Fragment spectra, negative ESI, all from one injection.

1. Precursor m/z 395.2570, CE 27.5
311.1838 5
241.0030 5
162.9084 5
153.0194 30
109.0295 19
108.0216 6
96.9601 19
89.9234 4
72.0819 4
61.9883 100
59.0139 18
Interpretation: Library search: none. Formula: undetermined. Small ions: 109.0295 C6H5O2-, 59.0139 C2H3O2-.

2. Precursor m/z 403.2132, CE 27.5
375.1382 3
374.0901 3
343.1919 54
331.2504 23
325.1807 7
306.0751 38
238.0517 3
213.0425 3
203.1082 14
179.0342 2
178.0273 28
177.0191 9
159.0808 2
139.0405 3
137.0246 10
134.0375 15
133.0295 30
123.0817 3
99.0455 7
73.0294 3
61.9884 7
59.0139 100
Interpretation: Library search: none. Formula: undetermined. Neutral losses: C2H4O2 to 343.1919. Small ions: 99.0455 C5H7O2-, 59.0139 C2H3O2-.

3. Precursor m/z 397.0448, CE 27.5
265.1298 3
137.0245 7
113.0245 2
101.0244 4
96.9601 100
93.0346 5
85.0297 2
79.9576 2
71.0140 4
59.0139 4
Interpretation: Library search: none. Candidate ion formulas, none certain: C13H17O12S- 0.86. Top candidate: [M-H]- of C13H18O12S. Assuming C13H17O12S-: peaks explained: 137.0245 C7H5O3-, 101.0244 C4H5O3-, 96.9601 HO4S-, 93.0346 C6H5O-, 71.0140 C3H3O2-, 59.0139 C2H3O2-.

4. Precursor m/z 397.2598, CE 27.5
339.2011 8
299.2014 49 C20H27O2- (loss of C2H10O4)
84.0368 7
59.0139 100 C2H3O2-
Interpretation: Likely formula C22H38O6 ([M-H]-, ion C22H37O6-).

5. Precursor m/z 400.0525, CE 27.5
277.0360 6 C13H9O7-
233.0450 3
177.0198 3
161.0245 3
150.0560 3
149.0607 2
122.0615 4 C7H8NO-
115.0037 3
99.0087 2
89.0245 4
71.0140 2
61.9884 100
59.0139 14 C2H3O2-
Interpretation: Tentative composition C15H14NO12-.

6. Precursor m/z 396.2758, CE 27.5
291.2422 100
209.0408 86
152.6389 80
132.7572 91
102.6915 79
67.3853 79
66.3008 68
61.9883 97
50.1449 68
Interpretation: Tentative composition C22H38NO5-. Much of the strong signal is not assigned to this ion.

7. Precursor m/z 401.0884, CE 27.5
357.0985 5 C19H17O7- (loss of CO2)
341.1089 10
313.1086 100 C18H17O5- (loss of C2O4)
298.0846 50 C17H14O5-•
283.0612 63 C16H11O5-
265.0512 13 C16H9O4-
255.0658 10 C15H11O4-
237.0556 14 C15H9O3-
227.0713 15 C14H11O3-
175.0402 17 C10H7O3-
174.0319 7
173.0245 23
161.0245 19 C9H5O3-
147.0452 14 C9H7O2-
145.0299 12 C9H5O2-
137.0244 7 C7H5O3-
125.0240 9 C6H5O3-
119.0503 5 C8H7O-
109.0295 46 C6H5O2-
89.0245 7 C3H5O3-
71.0139 5 C3H3O2-
59.0139 9 C2H3O2-
Interpretation: Likely formula C20H18O9 ([M-H]-, ion C20H17O9-).
Candidates for C20H18O9 [M-H]-, with the chance of each: COc1cc(C=C2C(=O)OC(c3ccc(O)c(O)c3)C2C(=O)O)cc(OC)c1O: 19%; something else: 81%

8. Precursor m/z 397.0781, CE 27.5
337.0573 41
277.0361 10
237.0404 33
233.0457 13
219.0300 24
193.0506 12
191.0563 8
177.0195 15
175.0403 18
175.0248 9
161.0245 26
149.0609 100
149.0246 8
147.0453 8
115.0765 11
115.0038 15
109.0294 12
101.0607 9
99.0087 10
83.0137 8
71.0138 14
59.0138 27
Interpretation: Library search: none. Candidate ion formulas, none certain: C17H17O11- 0.79; C18H21O6S2- 0.12. Top candidate: [M-H]- of C17H18O11. Assuming C17H17O11-: assigned ions: 337.0573 C15H13O9-, 277.0361 C13H9O7-, 237.0404 C11H9O6-, 233.0457 C12H9O5-, 219.0300 C11H7O5-, 193.0506 C10H9O4-, 191.0563 C7H11O6-, 177.0195 C9H5O4-, 175.0403 C10H7O3-, 175.0248 C6H7O6-, 161.0245 C9H5O3-, 149.0609 C9H9O2-, 149.0246 C8H5O3-, 147.0453 C9H7O2-, 115.0765 C6H11O2-, 115.0038 C4H3O4-, 109.0294 C6H5O2-, 101.0607 C5H9O2-, 99.0087 C4H3O3-, 83.0137 C4H3O2-, 71.0138 C3H3O2-, 59.0138 C2H3O2-. Neutral losses: C2H4O2 to 337.0573.

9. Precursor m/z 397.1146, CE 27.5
397.1149 4 precursor
223.0616 14 C11H11O5-
191.0564 2
173.0456 100 C7H9O5-
164.0482 17 C9H8O3-•
155.0356 5 C7H7O4-
149.0245 27 C8H5O3-
147.0456 2
137.0244 6 C7H5O3-
122.0612 3
121.0295 5 C7H5O2-
111.0452 9 C6H7O2-
110.0612 3
109.0297 2
93.0345 44 C6H5O-
71.0138 4 C3H3O2-
67.0190 9 C4H3O-
59.0139 4 C2H3O2-
57.0346 2
Interpretation: Tentatively 4-Sinapoylquinic acid, COc1cc(C=CC(=O)OC2C(O)CC(O)(C(=O)O)CC2O)cc(OC)c1O or a related isomer (C18H22O10, [M-H]-). Likely class: Organooxygen compounds.
Candidates for C18H22O10 [M-H]-, with the chance of each: 4-Sinapoylquinic acid, COc1cc(C=CC(=O)OC2C(O)CC(O)(C(=O)O)CC2O)cc(OC)c1O: 30%; 3-O-sinapoylquinic acid, COc1cc(C=CC(=O)OC2CC(O)(C(=O)O)CC(O)C2O)cc(OC)c1O: 8%; something else: 62%

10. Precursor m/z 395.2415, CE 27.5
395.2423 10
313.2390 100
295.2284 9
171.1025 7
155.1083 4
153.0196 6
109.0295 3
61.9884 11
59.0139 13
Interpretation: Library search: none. Formula: undetermined. Small ions: 171.1025 C9H15O3-, 59.0139 C2H3O2-.

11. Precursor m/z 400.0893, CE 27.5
337.0936 12
191.0564 100 C7H11O6-
127.0399 2
93.0346 4 C6H5O-
87.0089 2
85.0296 7 C4H5O2-
61.9883 6
59.0139 2
Interpretation: Tentative composition C16H18NO11-.

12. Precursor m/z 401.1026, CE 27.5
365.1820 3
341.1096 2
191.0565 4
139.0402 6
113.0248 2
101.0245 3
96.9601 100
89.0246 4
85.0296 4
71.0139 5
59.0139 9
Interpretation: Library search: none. Formula: undetermined. Small ions: 139.0402 C7H7O3-, 59.0139 C2H3O2-.

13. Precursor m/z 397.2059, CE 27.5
397.2059 81 precursor
96.9601 100 HO4S-
59.0139 3
Interpretation: [M-H]- of C21H34O5S; best candidate, uncertain: HPOS, CC(=O)C1CCC2C3CCC4CC(OS(=O)(=O)O)CCC4(C)C3CCC12C.
Candidates for C21H34O5S [M-H]-, with the chance of each: HPOS, CC(=O)C1CCC2C3CCC4CC(OS(=O)(=O)O)CCC4(C)C3CCC12C: 53%; something else: 47%

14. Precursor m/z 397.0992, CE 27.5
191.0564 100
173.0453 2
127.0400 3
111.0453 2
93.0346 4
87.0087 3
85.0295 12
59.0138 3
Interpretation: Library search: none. Candidate ion formulas, none certain: C14H21O13- 0.80. Assuming C14H21O13-: assigned ions: 191.0564 C7H11O6-, 93.0346 C6H5O-, 85.0295 C4H5O2-.

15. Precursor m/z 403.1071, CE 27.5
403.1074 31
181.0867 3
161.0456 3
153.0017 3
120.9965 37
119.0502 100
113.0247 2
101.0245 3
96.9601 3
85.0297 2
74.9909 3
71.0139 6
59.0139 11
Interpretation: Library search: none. Candidate ion formulas, none certain: C17H23O9S- 0.84. Top candidate: [M-H]- of C17H24O9S. Assuming C17H23O9S-: peaks explained: 120.9965 C3H5O3S-, 119.0502 C8H7O-, 71.0139 C3H3O2-, 59.0139 C2H3O2-.

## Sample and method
Organism listed for the study: Crataegus pinnatifida
Instrument: Q Exactive
Data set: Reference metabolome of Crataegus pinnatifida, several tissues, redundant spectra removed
